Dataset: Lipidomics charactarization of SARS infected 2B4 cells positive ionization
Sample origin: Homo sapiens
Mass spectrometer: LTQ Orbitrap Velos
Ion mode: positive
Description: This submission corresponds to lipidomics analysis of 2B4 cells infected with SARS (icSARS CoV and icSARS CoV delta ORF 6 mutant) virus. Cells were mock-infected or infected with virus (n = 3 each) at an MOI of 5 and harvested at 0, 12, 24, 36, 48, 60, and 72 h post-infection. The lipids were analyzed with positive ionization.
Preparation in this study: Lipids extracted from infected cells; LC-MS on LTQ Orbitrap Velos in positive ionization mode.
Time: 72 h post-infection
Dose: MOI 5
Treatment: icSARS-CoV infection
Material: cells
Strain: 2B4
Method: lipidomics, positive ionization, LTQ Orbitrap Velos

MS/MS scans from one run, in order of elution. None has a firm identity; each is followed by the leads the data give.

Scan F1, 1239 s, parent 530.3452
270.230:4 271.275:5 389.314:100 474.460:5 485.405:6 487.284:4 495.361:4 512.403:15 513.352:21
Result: Best ion formula, uncertain: C31H48NO6+. A better scan would help confirm this.

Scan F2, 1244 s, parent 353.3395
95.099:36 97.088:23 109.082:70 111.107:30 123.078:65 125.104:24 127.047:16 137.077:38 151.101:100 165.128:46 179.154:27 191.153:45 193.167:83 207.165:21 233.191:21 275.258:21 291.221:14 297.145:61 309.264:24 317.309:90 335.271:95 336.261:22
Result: The ion is C23H45O2+. A better scan would help confirm this. Some main peaks are unassigned, so the spectrum may be mixed.

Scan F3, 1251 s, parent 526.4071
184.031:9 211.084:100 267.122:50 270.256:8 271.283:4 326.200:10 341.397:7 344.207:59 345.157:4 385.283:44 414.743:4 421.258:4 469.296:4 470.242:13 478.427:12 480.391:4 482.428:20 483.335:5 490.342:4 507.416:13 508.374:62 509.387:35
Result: Best ion formula, uncertain: C30H56NO6+. A better scan would help confirm this.

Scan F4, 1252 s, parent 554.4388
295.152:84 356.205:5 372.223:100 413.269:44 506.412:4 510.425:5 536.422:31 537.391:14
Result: The ion is C32H60NO6+. A better scan would help confirm this.

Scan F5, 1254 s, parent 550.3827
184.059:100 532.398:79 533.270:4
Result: Best ion formula, uncertain: C28H57NO7P+. A better scan would help confirm this. Estimated probability 0.68.
Annotated peaks: m/z 184.059 C8H10NO4+

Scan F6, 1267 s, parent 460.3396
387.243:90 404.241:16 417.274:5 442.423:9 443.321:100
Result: The ion is C28H46NO4+. A better scan would help confirm this. Some main peaks are unassigned, so the spectrum may be mixed.

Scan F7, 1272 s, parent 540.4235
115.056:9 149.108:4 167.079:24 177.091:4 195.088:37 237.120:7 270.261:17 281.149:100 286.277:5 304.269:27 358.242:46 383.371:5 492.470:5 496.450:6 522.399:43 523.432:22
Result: Best ion formula, uncertain: C31H58NO6+. A better scan would help confirm this. Some main peaks are unassigned, so the spectrum may be mixed.

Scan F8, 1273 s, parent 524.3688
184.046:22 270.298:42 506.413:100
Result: Best ion formula, uncertain: C26H55NO7P+. Some main peaks are unassigned, so the spectrum may be mixed.

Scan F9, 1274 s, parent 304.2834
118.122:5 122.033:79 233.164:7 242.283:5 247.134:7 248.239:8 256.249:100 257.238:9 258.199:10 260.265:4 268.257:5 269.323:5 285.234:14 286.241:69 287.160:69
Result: The ion is C17H38NO3+. A better scan would help confirm this. Some main peaks are unassigned, so the spectrum may be mixed.

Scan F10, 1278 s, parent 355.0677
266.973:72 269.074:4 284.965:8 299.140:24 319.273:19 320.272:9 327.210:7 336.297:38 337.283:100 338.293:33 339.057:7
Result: Reads as siloxane background ion. A better scan would help confirm this. Estimated probability 0.93.

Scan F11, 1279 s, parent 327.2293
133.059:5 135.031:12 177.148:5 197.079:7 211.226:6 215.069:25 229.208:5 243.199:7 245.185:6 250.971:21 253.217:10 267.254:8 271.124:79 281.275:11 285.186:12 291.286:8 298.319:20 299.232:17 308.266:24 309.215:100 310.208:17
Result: Best ion formula, uncertain: C22H31O2+. A better scan would help confirm this.

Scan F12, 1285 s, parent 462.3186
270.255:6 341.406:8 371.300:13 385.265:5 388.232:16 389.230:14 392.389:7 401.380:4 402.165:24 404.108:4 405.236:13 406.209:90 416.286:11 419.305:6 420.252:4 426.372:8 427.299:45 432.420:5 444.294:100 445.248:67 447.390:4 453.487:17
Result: Best ion formula, uncertain: C27H44NO5+. A better scan would help confirm this. Some main peaks are unassigned, so the spectrum may be mixed.

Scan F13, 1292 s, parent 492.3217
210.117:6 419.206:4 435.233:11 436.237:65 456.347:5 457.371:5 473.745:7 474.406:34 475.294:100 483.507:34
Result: Best ion formula, uncertain: C28H47NO4P+. Another ion of the same compound would help confirm this. Some main peaks are unassigned, so the spectrum may be mixed.

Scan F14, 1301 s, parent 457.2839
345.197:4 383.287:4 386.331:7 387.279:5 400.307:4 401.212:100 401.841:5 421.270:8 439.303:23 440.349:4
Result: Best ion formula, uncertain: C28H42O3P+. Another ion of the same compound would help confirm this. Some main peaks are unassigned, so the spectrum may be mixed.

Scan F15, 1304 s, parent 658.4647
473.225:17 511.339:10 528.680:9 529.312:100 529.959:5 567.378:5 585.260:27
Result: Ion C39H64NO7+, likely [M+NH4]+ of C39H60O7; structure open. Likely class: Benzene and substituted derivatives. A better scan would help confirm this. Estimated probability 0.86.
Structure candidates for C39H60O7 [M+NH4]+, most likely first: CC(CO)(COC(=O)CCc1cc(C(C)(C)C)c(O)c(C(C)(C)C)c1)COC(=O)CCc1cc(C(C)(C)C)c(O)c(C(C)(C)C)c1 (in silico) 13% | something else 87%
Annotated peaks: m/z 529.312 C31H45O7+ | m/z 511.339 C32H47O5+
